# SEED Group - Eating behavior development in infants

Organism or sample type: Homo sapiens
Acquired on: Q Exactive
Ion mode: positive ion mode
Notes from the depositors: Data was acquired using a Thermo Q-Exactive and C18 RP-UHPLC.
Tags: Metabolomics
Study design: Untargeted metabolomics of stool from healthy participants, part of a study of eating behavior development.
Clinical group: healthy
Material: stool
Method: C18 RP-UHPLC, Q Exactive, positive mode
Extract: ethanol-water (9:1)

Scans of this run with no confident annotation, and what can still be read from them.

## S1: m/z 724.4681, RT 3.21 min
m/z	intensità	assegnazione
89.0597	1000	C4H9O2+
133.0859	615
87.0441	189	C4H7O2+
177.1121	143	C8H17O4+
131.0702	49	C6H11O3+
175.0963	27
73.0650	23
221.1382	21
447.3470	20
-> Tentative composition C32H70NO16+. (p = 0.59).
Structure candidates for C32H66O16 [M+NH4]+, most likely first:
  OCCOCCOCCOCCOCCOCCOCCOCCCCOCCOCCOCCOCCOCCOCCOCCO (in silico): 0.11
  CCOCCOCCOCCOCCOCCOCCOCCOCCOCCOCCOCCOCCOCCOCCOCCO: 0.04
  none of these: 0.85

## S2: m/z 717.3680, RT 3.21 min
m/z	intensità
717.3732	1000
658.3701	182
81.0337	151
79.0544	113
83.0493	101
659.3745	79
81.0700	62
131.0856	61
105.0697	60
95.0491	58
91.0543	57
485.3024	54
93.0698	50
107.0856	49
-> Small ions: 131.0856 C10H11+, 107.0856 C8H11+, 105.0697 C8H9+, 95.0491 C6H7O+, 93.0698 C7H9+, 91.0543 C7H7+, 83.0493 C5H7O+, 81.0700 C6H9+, 81.0337 C5H5O+, 79.0544 C6H7+. Possible markers: 91.0543 (benzyl or tropylium).

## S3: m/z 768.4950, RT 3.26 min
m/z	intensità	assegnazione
89.0597	1000	C4H9O2+
133.0859	579
87.0441	185	C4H7O2+
177.1121	141	C8H17O4+
131.0703	51	C6H11O3+
175.0964	31
73.0650	28
447.3469	25
-> C34H74NO17+; most likely C34H70O17 as [M+NH4]+. No structure assigned. Class: Organooxygen compounds. (p = 0.83).
Structure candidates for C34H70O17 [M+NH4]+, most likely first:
  CCOCCOCCOCCOCCOCCOCCOCCOCCOCCOCCOCCOCCOCCOCCOCCOCCO (in silico): 0.14
  none of these: 0.86

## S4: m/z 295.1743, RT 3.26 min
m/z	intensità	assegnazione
87.0441	1000	C4H7O2+
89.0597	726	C4H9O2+
133.0859	269
131.0704	186	C6H11O3+
59.0496	171	C3H7O+
103.0753	122	C5H11O2+
175.0965	80	C8H15O4+
86.0965	42
73.0287	36
107.0704	31
80.0546	23
177.1126	21
248.9405	21
121.0860	20
-> C13H27O7+; most likely C13H26O7 as [M+H]+. No structure assigned. (p = 0.73).
Structure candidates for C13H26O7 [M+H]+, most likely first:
  COCCOCCOCCOCCOCCC(=O)OC: 0.18
  none of these: 0.82

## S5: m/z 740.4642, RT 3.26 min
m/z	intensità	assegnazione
89.0597	1000	C4H9O2+ from *CCOCCO
133.0859	533
87.0441	181	C4H7O2+
177.1121	121	C8H17O4+ from *CCOCCOCCOCCO
131.0703	46	C6H11O3+
175.0964	30
73.0650	21
117.0910	21
-> Likely HO-PEG16-OH, OCCOCCOCCOCCOCCOCCOCCOCCOCCOCCOCCOCCOCCOCCOCCOCCO (C32H66O17, [M+NH4]+). Class: Organooxygen compounds. (p = 0.84).
Structure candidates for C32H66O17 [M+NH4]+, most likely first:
  HO-PEG16-OH, OCCOCCOCCOCCOCCOCCOCCOCCOCCOCCOCCOCCOCCOCCOCCOCCO: 0.84
  none of these: 0.16

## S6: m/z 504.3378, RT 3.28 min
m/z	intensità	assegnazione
89.0598	1000	C4H9O2+
117.0910	568	C6H13O2+
133.0859	520
73.0651	478	C4H9O+
197.0808	382	C10H13O4+
161.1173	142	C8H17O3+
177.1122	136	C8H17O4+
293.1378	98
87.0442	97	C4H7O2+
131.0703	34
447.3465	33
90.0630	30
487.3112	30
134.0892	23
-> [M+NH4]+ of C22H46O11; best candidate, uncertain: CCOCCOCCOCCOCCOCCOCCOCCOCCOCCOCCO. Class: Organooxygen compounds. (p = 0.60).
Structure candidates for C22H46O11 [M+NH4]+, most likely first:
  CCOCCOCCOCCOCCOCCOCCOCCOCCOCCOCCO: 0.60
  none of these: 0.40

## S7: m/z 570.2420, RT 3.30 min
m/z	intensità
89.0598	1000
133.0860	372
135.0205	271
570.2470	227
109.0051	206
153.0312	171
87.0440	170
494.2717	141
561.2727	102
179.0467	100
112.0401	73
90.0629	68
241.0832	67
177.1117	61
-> Small ions: 89.0598 C4H9O2+, 87.0440 C4H7O2+. Possible markers: 89.0598 (polyethylene glycol unit).

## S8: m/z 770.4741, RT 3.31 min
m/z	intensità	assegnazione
89.0597	1000	C4H9O2+
87.0441	991	C4H7O2+
133.0859	606
131.0703	272	C6H11O3+
175.0965	166	C8H15O4+
177.1121	159	C8H17O4+
59.0496	111	C3H7O+
103.0753	106	C5H11O2+
219.1227	42	C10H19O5+
113.0596	41	C6H9O2+
147.1014	33
121.0859	31
73.0650	26
447.3468	26
-> Tentative composition C33H72NO18+. (p = 0.62)
